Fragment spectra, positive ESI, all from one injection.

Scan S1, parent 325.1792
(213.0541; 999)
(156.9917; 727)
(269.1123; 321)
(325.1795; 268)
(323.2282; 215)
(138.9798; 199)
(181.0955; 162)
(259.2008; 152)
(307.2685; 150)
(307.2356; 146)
Ion formula probably C14H30O6P+. A better scan would help confirm this. Much of the strong signal is not assigned to this ion. Retention time: 5.9 min.

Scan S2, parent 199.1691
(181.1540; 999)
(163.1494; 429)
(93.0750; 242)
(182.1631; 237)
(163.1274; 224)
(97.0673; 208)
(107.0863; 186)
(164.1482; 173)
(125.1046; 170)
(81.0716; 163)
The ion is C12H23O2+. Much of the strong signal is not assigned to this ion. Retention time: 6.0 min.

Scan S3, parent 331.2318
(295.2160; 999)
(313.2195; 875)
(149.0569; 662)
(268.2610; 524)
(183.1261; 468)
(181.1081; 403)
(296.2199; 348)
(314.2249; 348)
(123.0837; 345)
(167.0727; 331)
No confident formula. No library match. Retention time: 5.9 min.

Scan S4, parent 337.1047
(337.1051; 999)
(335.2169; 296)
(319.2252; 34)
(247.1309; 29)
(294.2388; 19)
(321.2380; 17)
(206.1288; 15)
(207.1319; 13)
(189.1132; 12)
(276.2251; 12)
Ion formula probably C18H18NaO5+. This ion alone may not settle the call. Retention time: 6.0 min.

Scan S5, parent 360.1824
(163.0765; 999) = C10H11O2+
(317.2103; 237)
(195.1401; 229) = C12H19O2+
(295.2253; 213)
(148.0581; 190)
(164.0816; 168)
(277.2162; 158)
(130.0530; 120)
(133.1075; 116)
(189.1114; 105) = C9H17O4+
Ion formula probably C20H26NO5+. A better scan would help confirm this. Retention time: 6.0 min.

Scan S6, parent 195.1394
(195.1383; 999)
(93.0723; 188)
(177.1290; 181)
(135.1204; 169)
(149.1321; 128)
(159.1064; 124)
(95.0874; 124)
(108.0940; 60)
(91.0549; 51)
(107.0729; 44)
Ion formula probably C12H19O2+. Retention time: 6.0 min.

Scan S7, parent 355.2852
(263.2377; 999) = C18H31O+
(245.2275; 479) = C18H29+
(337.2690; 330)
(353.2555; 267)
(264.2408; 200)
(95.0851; 182) = C7H11+
(179.1751; 180)
(305.2321; 174)
(121.1011; 155) = C9H13+
(123.1258; 140)
Probably MG 18:2, C21H38O4, as [M+H]+. Retention time: 5.9 min.

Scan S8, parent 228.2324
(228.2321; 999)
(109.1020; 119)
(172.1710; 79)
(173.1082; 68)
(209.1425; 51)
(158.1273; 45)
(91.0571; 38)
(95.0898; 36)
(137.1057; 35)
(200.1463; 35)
Ion formula probably C14H30NO+. Retention time: 6.0 min.

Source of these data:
Sample origin: Homo sapiens
MS platform: maXis
Preparation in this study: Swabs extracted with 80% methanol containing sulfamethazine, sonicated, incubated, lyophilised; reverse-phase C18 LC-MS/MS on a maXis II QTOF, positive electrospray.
Treatment: decomposition of donor body outdoors
Extract: 80% methanol
Method: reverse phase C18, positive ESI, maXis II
Clinical group: deceased
Material: skin swab
Project: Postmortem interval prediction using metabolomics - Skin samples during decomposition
